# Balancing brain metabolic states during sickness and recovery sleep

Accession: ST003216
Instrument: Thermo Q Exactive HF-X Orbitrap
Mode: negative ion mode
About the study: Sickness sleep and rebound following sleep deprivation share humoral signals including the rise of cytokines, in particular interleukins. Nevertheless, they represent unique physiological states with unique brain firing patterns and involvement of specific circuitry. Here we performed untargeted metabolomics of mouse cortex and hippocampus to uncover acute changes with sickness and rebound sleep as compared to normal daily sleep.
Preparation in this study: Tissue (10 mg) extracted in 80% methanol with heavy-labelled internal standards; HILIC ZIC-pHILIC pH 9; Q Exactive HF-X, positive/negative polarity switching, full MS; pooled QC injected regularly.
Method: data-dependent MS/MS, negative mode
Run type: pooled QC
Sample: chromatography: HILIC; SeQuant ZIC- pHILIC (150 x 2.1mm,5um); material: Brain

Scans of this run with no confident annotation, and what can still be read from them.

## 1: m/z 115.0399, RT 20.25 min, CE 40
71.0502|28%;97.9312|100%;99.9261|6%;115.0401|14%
C5H7O3-; most likely C5H8O3 as [M-H]-. No structure assigned. The spectrum may be mixed.

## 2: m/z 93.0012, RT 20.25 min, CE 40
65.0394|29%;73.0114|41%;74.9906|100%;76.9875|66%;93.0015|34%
Ion formula probably C2H5O2S-. This ion alone may not settle the call. The spectrum may be mixed.

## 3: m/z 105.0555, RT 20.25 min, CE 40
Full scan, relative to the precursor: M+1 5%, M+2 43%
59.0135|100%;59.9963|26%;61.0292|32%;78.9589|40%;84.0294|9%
Tentatively Diethylene glycol, OCCOCCO or a related isomer (C4H10O3, [M-H]-). Class: Organooxygen compounds.
Fragment ions: 61.0292: C2H5O2- (C2H4O lost) | 59.0135: C2H3O2- (C2H6O lost)
Possible structures for C4H10O3 [M-H]- (probability): Diethylene glycol, OCCOCCO 0.47 | none of these 0.53

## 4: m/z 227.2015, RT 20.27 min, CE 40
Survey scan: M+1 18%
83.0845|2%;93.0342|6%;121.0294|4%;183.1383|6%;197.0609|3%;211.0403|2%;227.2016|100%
C14H27O2-; most likely C14H28O2 as [M-H]-. No structure assigned.

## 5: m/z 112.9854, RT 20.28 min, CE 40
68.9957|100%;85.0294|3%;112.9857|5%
Tentatively Trifluoroacetic acid, O=C(O)C(F)(F)F or a related isomer (C2HF3O2, [M-H]-). Class: Carboxylic acids and derivatives.
Fragment ions: 112.9857: C2F3O2- (precursor) | 68.9957: CF3- (CO2 lost)
Possible structures for C2HF3O2 [M-H]- (probability): Trifluoroacetic acid, O=C(O)C(F)(F)F 0.49 | none of these 0.51

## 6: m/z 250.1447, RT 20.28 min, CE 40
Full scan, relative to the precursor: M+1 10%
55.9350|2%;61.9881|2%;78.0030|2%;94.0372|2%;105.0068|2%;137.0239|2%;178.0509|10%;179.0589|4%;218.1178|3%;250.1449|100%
Ion formula probably C14H20NO3-.
Fragment ions: 250.1449: C14H20NO3- (precursor) | 218.1178: C13H16NO2- (CH4O lost) | 179.0589: C9H9NO3-• | 178.0509: C9H8NO3- (C5H12 lost) | 137.0239: C7H5O3-

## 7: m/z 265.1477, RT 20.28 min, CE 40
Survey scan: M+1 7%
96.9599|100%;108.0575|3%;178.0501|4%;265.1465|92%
C12H25O4S-; most likely C12H26O4S as [M-H]-. No structure assigned. Class: Organic sulfuric acids and derivatives.
Fragment ions: 265.1465: C12H25O4S- (precursor) | 96.9599: HO4S-
Possible structures for C12H26O4S [M-H]- (probability): Dodecyl sulfate, CCCCCCCCCCCCOS(=O)(=O)O 0.30 | dodecan-5-yl hydrogen sulfate, CCCCCCCC(CCCC)OS(=O)(=O)O 0.04 | 2-butyloctyl hydrogen sulfate, CCCCCCC(CCCC)COS(=O)(=O)O 0.03 | dodecan-4-yl hydrogen sulfate, CCCCCCCCC(CCC)OS(=O)(=O)O 0.03 | none of these 0.60

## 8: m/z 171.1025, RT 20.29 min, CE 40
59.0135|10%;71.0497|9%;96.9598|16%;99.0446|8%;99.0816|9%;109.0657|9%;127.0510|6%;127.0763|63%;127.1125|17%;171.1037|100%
Ion formula probably C9H15O3-. A better scan would help confirm this. The spectrum may be mixed.
Fragment ions: 171.1037: C9H15O3- (precursor) | 127.1125: C8H15O- (CO2 lost) | 127.0763: C7H11O2- (C2H4O lost) | 109.0657: C7H9O- (C2H6O2 lost) | 99.0816: C6H11O- (C3H4O2 lost) | 99.0446: C5H7O2- (C4H8O lost) | 71.0497: C4H7O- | 59.0135: C2H3O2-

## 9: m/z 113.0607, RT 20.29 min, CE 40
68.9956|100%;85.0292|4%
C6H9O2-; most likely C6H10O2 as [M-H]-. No structure assigned. Some main peaks are unassigned, so the spectrum may be mixed. The spectrum may be mixed.

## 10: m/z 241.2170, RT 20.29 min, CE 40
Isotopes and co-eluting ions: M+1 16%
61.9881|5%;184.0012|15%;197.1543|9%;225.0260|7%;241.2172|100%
Ion formula C15H29O2-; adduct and structure open.

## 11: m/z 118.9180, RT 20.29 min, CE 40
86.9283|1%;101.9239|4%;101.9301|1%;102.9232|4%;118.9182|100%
Reads as inorganic or metal-containing ion. A better scan would help confirm this.

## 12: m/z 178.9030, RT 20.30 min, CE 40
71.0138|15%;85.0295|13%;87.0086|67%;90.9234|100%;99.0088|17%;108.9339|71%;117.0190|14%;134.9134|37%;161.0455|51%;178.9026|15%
Reads as inorganic or metal-containing ion. A better scan would help confirm this. The spectrum may be mixed.

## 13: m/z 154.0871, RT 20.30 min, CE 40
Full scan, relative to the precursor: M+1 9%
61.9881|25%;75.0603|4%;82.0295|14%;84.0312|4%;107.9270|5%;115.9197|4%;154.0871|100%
Ion formula probably C8H12NO2-. A better scan would help confirm this.

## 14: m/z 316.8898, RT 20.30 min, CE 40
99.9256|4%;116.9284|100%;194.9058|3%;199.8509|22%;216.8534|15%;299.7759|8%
Reads as inorganic or metal-containing ion. The spectrum may be mixed.

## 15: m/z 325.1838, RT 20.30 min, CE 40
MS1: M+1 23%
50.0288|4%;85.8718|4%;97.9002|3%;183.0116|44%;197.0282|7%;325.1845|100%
Tentatively Dodecylbenzenesulfonic acid, CCCCCCCCCCCCc1ccc(S(=O)(=O)O)cc1 or a related isomer (C18H30O3S, [M-H]-). Class: Benzene and substituted derivatives.
Fragment ions: 325.1845: C18H29O3S- (precursor) | 197.0282: C9H9O3S- | 183.0116: C8H7O3S-
Possible structures for C18H30O3S [M-H]- (probability): Dodecylbenzenesulfonic acid, CCCCCCCCCCCCc1ccc(S(=O)(=O)O)cc1 0.49 | 4-dodecan-3-ylbenzenesulfonic acid, CCCCCCCCCC(CC)c1ccc(S(=O)(=O)O)cc1 0.09 | 2-dodecylbenzenesulfonic acid, CCCCCCCCCCCCc1ccccc1S(=O)(=O)O 0.06 | none of these 0.36
